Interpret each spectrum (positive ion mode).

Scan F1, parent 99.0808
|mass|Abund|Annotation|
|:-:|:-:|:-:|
|99.0809|28.1|precursor|
|97.0098|4.7||
|88.0048|9.8||
|87.0045|7.0||
|81.0705|100.0|C6H9+|
|79.0548|31.3||
|57.9355|6.6||
|57.0342|5.7|C3H5O+|
|56.9656|13.1||
|55.0550|13.0|C4H7+|
|53.0394|4.1|C4H5+|
Call: C6H11O+; most likely C6H10O as [M+H]+. No structure assigned. Estimated probability 0.79. Retention time: 15.2 min.
Possible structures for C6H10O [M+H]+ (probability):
Cyclohexanone, O=C1CCCCC1 (0.10)
something else (0.90)

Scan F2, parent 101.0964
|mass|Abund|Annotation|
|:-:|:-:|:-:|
|101.0965|19.3|precursor|
|83.0861|100.0|C6H11+|
|60.0452|5.5||
|59.0499|8.1|C3H7O+|
|56.9655|4.5||
|55.0550|64.0|C4H7+|
Call: C6H13O+; most likely C6H12O as [M+H]+. No structure assigned. Estimated probability 0.89. Retention time: 15.3 min.
Possible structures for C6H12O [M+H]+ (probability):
Ethyl isopropyl ketone, CCC(=O)C(C)C (0.12)
Methyl isobutyl ketone, CC(=O)CC(C)C (0.03)
something else (0.85)

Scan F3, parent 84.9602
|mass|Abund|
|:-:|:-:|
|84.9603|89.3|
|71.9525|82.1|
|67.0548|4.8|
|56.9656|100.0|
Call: Likely inorganic or metal-containing ion. This scan alone may not settle the call. Estimated probability 0.78. Retention time: 15.3 min.

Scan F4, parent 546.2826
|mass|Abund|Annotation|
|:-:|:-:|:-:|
|361.2738|6.5||
|186.0777|24.0||
|185.0769|38.6||
|184.0734|100.0|C5H15NO4P+|
|106.0502|7.6|C3H8NO3+|
|98.9845|4.7|H4O4P+|
|95.0860|5.0|C7H11+|
|93.0703|4.2|C7H9+|
|88.0398|12.9|C3H6NO2+|
|86.0970|9.3|C5H12N+|
|81.0704|4.3|C6H9+|
|67.0549|4.5|C5H7+|
Call: A weak lead: LPS 20:4, C26H44NO9P, [M+H]+. Estimated probability 0.66. Retention time: 15.3 min.

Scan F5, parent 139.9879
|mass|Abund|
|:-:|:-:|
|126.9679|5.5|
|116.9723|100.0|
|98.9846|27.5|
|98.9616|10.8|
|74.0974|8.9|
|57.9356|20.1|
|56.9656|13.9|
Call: Likely inorganic or metal-containing ion. Estimated probability 0.80. Retention time: 15.4 min.

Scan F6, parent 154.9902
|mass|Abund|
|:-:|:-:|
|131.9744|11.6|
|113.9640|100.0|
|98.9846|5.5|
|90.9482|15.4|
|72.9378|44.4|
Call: Likely inorganic or metal-containing ion. Estimated probability 0.80. Retention time: 15.4 min.

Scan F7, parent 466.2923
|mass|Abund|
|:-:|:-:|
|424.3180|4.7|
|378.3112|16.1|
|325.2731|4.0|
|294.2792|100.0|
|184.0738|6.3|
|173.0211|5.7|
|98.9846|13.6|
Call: Ion formula C22H45NO7P+; adduct and structure open. Retention time: 15.4 min.

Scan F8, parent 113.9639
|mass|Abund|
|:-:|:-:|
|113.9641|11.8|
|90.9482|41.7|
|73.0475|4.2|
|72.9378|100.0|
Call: Probably not a sample metabolite as such: iron adduct ion, FeC2H4NO+. Estimated probability 0.97. Retention time: 15.4 min.

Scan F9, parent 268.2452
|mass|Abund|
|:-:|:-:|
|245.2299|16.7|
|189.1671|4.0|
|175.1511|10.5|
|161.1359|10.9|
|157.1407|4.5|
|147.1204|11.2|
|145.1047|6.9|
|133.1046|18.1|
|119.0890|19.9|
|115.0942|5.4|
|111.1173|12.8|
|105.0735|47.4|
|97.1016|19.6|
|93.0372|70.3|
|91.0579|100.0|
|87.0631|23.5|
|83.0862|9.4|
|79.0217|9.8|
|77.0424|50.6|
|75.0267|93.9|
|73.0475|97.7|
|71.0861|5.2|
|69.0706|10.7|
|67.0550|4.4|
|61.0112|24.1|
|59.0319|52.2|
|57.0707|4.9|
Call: Formula: undetermined. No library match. Retention time: 15.4 min.

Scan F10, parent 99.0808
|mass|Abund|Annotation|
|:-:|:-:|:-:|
|99.0809|28.7|precursor|
|97.0098|4.5||
|88.0048|13.2||
|87.0046|5.7||
|81.0705|100.0|C6H9+|
|79.0549|28.9||
|57.9355|4.6||
|57.0342|4.1|C3H5O+|
|56.9656|8.3||
|55.0551|12.2|C4H7+|
Call: C6H11O+; most likely C6H10O as [M+H]+. No structure assigned. Estimated probability 0.79. Retention time: 15.4 min.
Possible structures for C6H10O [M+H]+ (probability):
Cyclohexanone, O=C1CCCCC1 (0.10)
something else (0.90)

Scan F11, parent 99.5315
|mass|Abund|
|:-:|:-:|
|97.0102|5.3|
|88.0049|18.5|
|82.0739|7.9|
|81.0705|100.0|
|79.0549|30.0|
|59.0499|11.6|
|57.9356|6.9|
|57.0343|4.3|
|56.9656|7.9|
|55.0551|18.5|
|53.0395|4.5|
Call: Formula: undetermined. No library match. Retention time: 15.5 min.

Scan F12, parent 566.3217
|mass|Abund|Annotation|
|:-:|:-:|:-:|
|507.2489|46.2|C25H41NaO7P+|
|361.2738|6.5|C21H38NaO3+|
|146.9819|36.1|C2H5NaO4P+|
|104.1074|100.0|C5H14NO+|
|86.0970|21.1|C5H12N+|
Call: A weak lead: LPC 20:4, C28H50NO7P, [M+Na]+. Estimated probability 0.54. Retention time: 15.5 min.

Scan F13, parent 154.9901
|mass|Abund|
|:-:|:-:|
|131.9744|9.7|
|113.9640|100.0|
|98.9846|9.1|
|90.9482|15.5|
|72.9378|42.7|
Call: Likely inorganic or metal-containing ion. Estimated probability 0.80. Retention time: 15.6 min.

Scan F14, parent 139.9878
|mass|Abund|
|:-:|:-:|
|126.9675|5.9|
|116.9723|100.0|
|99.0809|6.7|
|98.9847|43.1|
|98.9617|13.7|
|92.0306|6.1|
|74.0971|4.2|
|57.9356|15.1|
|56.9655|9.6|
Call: Likely inorganic or metal-containing ion. Estimated probability 0.80. Retention time: 15.6 min.

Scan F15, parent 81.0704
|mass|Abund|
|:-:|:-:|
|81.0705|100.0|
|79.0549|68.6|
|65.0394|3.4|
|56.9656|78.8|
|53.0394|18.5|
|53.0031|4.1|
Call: Neutral losses: C2H4 to 53.0394. By mass alone: 79.0549 C6H7+. Formula: undetermined. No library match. Retention time: 15.6 min.

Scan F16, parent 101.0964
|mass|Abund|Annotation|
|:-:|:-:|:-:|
|101.0965|17.5|precursor|
|83.0861|100.0|C6H11+|
|59.0499|7.6|C3H7O+|
|55.0550|73.1|C4H7+|
Call: C6H13O+; most likely C6H12O as [M+H]+. No structure assigned. Estimated probability 0.89. Retention time: 15.7 min.
Possible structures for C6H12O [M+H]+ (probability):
Ethyl isopropyl ketone, CCC(=O)C(C)C (0.12)
Methyl isobutyl ketone, CC(=O)CC(C)C (0.03)
something else (0.85)

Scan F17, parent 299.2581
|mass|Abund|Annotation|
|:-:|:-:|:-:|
|299.2582|100.0|precursor|
|282.3155|9.2||
|282.2816|3.5||
|281.0511|7.9||
|243.2330|3.4|C15H31O2+|
|222.8139|2.7||
|137.1333|3.1|C10H17+|
|123.1171|11.5|C9H15+|
|111.1175|9.7|C8H15+|
|109.1016|18.5|C8H13+|
|97.1016|11.6|C7H13+|
|96.0192|3.1||
|95.0861|32.1|C7H11+|
|85.1019|21.6|C6H13+|
|83.0861|17.9|C6H11+|
|81.0705|25.2|C6H9+|
|71.0862|36.1|C5H11+|
|69.0706|21.2|C5H9+|
|67.0550|9.4|C5H7+|
|57.0707|63.4|C4H9+|
|57.0343|21.6|C3H5O+|
|55.0550|5.6|C4H7+|
Call: Probably MG 15:0, C18H36O4, as [M+H-H2O]+. Estimated probability 0.81. Retention time: 15.7 min.

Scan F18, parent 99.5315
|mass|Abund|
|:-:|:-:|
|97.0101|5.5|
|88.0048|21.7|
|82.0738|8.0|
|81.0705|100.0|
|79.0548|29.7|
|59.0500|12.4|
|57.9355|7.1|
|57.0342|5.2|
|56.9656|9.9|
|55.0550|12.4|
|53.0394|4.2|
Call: Formula: undetermined. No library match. Retention time: 15.7 min.

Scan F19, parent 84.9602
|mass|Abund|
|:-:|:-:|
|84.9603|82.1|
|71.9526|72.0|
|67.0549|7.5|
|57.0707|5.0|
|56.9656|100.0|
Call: Likely inorganic or metal-containing ion. This scan alone may not settle the call. Estimated probability 0.71. Retention time: 15.7 min.

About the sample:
Species: Caenorhabditis elegans
Acquired on: Q Exactive HF
Genotype: glo-1 null mutant
Material: worm body (endo-metabolome)
Method: MS2 acquisition: top5
Study: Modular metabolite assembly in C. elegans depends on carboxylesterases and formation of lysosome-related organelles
